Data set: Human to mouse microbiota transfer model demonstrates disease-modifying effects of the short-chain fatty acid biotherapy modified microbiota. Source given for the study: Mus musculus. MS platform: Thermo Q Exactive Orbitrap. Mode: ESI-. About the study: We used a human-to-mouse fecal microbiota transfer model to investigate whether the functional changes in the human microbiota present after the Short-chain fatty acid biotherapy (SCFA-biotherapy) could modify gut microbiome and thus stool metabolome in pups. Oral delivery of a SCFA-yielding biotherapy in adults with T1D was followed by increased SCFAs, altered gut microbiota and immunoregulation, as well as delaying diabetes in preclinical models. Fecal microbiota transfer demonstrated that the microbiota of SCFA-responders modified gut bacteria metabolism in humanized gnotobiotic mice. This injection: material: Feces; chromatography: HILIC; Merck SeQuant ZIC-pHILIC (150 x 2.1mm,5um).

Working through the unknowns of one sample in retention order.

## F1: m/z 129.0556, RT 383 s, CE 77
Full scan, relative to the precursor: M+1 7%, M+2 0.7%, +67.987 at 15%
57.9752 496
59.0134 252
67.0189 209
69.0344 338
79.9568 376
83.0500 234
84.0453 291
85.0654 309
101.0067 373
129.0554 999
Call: Losses from the precursor: CO2 to 85.0654, CH2O2 to 83.0500, C2H4O2 to 69.0344. Fragments: 85.0654 C5H9O-, 83.0500 C5H7O-, 69.0344 C4H5O-, 67.0189 C4H3O-, 59.0134 C2H3O2-. Ion formula C6H9O3-; adduct and structure open.

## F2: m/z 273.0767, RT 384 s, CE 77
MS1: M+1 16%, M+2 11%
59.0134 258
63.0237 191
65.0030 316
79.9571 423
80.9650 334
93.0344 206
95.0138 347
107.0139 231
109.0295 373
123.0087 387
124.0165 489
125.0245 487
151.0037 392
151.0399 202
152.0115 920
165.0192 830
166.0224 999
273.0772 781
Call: Assigned ions: 165.0192 C8H5O4-, 125.0245 C6H5O3-, 109.0295 C6H5O2-, 95.0138 C5H3O2-, 65.0030 C4HO-, 59.0134 C2H3O2-. C15H13O5-; most likely C15H14O5 as [M-H]-. No structure assigned. Class: Stilbenes.

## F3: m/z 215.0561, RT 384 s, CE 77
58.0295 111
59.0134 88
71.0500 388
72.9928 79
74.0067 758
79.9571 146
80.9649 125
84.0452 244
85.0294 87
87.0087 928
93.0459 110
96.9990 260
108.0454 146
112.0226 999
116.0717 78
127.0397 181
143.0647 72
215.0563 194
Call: Main product ions: 87.0087 C3H3O3-, 71.0500 C4H7O-. C9H11O6-; most likely C9H12O6 as [M-H]-. No structure assigned. Some main peaks are unassigned, so the spectrum may be mixed. The spectrum may be mixed.

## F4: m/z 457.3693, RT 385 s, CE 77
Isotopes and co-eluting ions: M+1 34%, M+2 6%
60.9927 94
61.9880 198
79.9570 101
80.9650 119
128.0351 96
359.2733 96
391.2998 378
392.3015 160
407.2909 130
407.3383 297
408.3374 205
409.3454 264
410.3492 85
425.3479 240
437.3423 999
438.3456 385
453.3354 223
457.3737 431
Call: Fragment formulas: 409.3454 C29H45O-, 391.2998 C28H39O-, 359.2733 C27H35-, 60.9927 CHO3-. Ion formula C30H49O3-; adduct and structure open.

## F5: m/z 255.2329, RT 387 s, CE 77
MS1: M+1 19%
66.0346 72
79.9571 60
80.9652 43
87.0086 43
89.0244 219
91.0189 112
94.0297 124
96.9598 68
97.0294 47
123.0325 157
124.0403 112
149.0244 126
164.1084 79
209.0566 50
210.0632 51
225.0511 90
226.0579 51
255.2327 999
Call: Best ion formula, uncertain: C16H31O2-.

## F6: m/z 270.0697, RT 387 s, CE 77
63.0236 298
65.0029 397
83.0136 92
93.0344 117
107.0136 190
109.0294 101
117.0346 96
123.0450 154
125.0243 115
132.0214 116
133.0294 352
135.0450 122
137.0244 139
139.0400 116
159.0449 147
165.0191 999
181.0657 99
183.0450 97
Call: By mass alone: 83.0136 C4H3O2-, 63.0236 C5H3-. The spectrum may be mixed.

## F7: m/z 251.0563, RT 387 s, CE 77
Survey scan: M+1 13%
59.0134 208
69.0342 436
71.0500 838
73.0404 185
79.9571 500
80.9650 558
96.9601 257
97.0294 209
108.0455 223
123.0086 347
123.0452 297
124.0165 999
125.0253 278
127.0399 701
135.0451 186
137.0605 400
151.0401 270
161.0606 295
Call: Peaks explained: 161.0606 C10H9O2-, 137.0605 C8H9O2-, 127.0399 C6H7O3-, 123.0452 C7H7O2-, 71.0500 C4H7O-, 69.0342 C4H5O-. C12H11O6-; most likely C12H12O6 as [M-H]-. No structure assigned.

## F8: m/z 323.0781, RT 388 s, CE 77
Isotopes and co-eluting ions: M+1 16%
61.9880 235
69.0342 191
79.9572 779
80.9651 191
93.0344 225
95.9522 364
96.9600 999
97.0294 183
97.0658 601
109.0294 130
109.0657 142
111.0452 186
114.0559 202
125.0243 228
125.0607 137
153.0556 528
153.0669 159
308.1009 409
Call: By mass alone: 153.0556 C8H9O3-, 125.0243 C6H5O3-, 114.0559 C5H8NO2-, 97.0658 C6H9O-, 93.0344 C6H5O-.

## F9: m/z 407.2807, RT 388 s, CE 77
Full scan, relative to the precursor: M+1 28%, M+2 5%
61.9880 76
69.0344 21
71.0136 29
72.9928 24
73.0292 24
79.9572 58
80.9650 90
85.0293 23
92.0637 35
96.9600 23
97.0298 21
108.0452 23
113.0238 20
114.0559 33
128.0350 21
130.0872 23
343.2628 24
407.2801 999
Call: Main product ions: 343.2628 C23H35O2-, 71.0136 C3H3O2-. Best ion formula, uncertain: C24H39O5-.

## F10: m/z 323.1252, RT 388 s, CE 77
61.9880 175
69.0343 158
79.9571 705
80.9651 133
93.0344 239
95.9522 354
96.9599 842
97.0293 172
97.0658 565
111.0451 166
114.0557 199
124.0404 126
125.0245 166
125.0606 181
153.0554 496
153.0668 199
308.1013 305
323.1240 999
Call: By mass alone: 153.0668 C7H9N2O2-, 153.0554 C8H9O3-, 114.0557 C5H8NO2-, 97.0658 C6H9O-, 93.0344 C6H5O-. The spectrum may be mixed.

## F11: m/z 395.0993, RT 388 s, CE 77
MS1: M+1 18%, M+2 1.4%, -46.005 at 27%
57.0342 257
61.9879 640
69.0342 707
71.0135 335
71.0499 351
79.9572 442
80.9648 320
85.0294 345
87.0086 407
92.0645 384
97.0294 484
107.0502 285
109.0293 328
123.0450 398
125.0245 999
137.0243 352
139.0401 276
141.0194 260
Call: Tentative formulas, best first: C19H15N4O6- 0.50. Assuming C19H15N4O6-: main product ions: 137.0243 C7H5O3-, 125.0245 C6H5O3-, 123.0450 C7H7O2-, 97.0294 C5H5O2-, 87.0086 C3H3O3-, 69.0342 C4H5O-.

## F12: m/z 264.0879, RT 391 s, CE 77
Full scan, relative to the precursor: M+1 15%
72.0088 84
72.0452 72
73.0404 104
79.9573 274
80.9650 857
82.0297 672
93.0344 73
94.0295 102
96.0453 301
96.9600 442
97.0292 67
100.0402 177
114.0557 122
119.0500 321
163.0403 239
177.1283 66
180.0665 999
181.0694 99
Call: Assigned ions: 180.0665 C9H10NO3-, 119.0500 C8H7O-, 96.0453 C5H6NO-, 82.0297 C4H4NO-. C13H14NO5-; most likely C13H15NO5 as [M-H]-. No structure assigned. Class: Carboxylic acids and derivatives.
Structure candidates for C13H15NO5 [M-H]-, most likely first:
  O=CCCC(=O)NC(Cc1ccc(O)cc1)C(=O)O (in silico) 12%
  not listed 88%

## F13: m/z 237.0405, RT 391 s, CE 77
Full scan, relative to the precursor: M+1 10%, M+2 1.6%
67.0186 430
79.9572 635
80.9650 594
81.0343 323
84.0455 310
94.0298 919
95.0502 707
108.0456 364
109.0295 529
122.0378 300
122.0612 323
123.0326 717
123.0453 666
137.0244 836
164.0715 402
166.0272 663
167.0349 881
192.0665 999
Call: Peaks explained: 167.0349 C8H7O4-, 137.0244 C7H5O3-, 123.0453 C7H7O2-, 109.0295 C6H5O2-, 81.0343 C5H5O-, 67.0186 C4H3O-. C11H9O6-; most likely C11H10O6 as [M-H]-. No structure assigned.

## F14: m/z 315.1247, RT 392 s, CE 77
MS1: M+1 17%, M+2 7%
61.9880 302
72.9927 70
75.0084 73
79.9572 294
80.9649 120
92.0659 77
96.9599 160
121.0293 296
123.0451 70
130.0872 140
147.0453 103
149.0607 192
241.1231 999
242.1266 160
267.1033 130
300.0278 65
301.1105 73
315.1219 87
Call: Losses from the precursor: C2H2O3 to 241.1231. By mass alone: 130.0872 C6H12NO2-, 123.0451 C7H7O2-, 75.0084 C2H3O3-, 72.9927 C2HO3-.

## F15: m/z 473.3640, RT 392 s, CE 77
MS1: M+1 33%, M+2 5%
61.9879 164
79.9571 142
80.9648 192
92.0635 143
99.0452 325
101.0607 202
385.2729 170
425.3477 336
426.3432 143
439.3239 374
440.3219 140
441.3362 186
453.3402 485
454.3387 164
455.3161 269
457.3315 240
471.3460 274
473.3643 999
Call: Losses from the precursor: CH4O to 441.3362. Assigned ions: 457.3315 C29H45O4-, 101.0607 C5H9O2-, 99.0452 C5H7O2-. Ion formula C30H49O4-; adduct and structure open.

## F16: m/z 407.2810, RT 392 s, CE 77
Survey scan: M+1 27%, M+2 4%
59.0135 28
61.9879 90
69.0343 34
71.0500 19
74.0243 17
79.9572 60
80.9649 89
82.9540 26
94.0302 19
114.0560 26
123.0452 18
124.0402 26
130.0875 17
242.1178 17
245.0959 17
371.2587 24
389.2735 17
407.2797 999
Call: Losses from the precursor: 2 H2O to 371.2587. Best ion formula, uncertain: C24H39O5-. A better scan would help confirm this.

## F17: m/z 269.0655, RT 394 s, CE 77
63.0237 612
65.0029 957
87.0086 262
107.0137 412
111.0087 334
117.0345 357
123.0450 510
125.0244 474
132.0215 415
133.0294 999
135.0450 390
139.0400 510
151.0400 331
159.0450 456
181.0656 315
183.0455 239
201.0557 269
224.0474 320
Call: Losses from the precursor: C6H10O5 to 107.0137. Assigned ions: 133.0294 C8H5O2-, 65.0029 C4HO-. Best ion formula, uncertain: C12H13O7-. The spectrum may be mixed.

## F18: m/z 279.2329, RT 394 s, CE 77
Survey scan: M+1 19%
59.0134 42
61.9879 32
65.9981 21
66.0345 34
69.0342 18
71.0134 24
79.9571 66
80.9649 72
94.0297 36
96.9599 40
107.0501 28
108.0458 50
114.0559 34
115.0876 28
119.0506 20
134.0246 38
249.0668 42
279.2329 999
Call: Fragment formulas: 119.0506 C8H7O-, 107.0501 C7H7O-, 71.0134 C3H3O2-, 59.0134 C2H3O2-. Ion formula C18H31O2-; adduct and structure open.

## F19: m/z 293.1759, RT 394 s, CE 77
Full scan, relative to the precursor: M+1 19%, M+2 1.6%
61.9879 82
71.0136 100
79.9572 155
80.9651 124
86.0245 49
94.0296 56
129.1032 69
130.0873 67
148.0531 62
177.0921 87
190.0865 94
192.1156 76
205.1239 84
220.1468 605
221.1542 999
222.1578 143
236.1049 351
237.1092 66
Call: Fragments: 221.1542 C14H21O2-, 71.0136 C3H3O2-. Tentatively CC(C)(C)C1=CC(O)(CCC(=O)O)C=C(C(C)(C)C)C1=O (C17H26O4, [M-H]-). Class: Prenol lipids.
Structure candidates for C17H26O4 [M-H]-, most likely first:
  CC(C)(C)C1=CC(O)(CCC(=O)O)C=C(C(C)(C)C)C1=O 52%
  not listed 48%

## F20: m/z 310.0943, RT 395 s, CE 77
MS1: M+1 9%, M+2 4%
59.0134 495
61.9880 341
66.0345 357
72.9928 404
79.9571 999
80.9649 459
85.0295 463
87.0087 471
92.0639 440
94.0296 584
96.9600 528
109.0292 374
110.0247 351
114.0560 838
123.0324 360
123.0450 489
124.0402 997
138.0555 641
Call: Best ion formula, uncertain: C14H16NO7-. Another ion of the same compound would help confirm this.

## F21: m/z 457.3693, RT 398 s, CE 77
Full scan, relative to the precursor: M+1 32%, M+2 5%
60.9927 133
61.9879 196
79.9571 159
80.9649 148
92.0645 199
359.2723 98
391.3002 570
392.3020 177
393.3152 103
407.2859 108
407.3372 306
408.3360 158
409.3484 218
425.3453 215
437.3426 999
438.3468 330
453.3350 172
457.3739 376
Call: Fragment formulas: 409.3484 C29H45O-, 393.3152 C28H41O-, 391.3002 C28H39O-, 60.9927 CHO3-. Ion formula C30H49O3-; adduct and structure open.

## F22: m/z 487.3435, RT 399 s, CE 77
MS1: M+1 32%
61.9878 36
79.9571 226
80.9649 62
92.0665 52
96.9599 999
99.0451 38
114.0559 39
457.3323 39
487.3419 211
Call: Best ion formula, uncertain: C30H47O5-. Some main peaks are unassigned, so the spectrum may be mixed.

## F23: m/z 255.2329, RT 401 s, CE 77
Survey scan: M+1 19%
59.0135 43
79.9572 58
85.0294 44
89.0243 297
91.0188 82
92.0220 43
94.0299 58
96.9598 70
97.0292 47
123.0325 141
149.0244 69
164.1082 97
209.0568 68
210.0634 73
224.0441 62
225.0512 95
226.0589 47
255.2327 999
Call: Fragments: 85.0294 C4H5O2-, 59.0135 C2H3O2-. Best ion formula, uncertain: C16H31O2-.

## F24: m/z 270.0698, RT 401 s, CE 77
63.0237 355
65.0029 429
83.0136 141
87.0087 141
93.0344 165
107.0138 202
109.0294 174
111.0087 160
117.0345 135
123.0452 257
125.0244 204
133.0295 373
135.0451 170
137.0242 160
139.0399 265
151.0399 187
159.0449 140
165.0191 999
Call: By mass alone: 111.0087 C5H3O3-, 87.0087 C3H3O3-, 83.0136 C4H3O2-, 63.0237 C5H3-. The spectrum may be mixed.

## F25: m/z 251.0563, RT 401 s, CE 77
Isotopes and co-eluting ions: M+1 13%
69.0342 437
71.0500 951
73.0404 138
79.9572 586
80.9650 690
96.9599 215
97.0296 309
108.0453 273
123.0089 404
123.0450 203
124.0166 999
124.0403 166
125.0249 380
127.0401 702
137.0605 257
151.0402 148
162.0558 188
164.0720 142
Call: Best ion formula, uncertain: C12H11O6-.
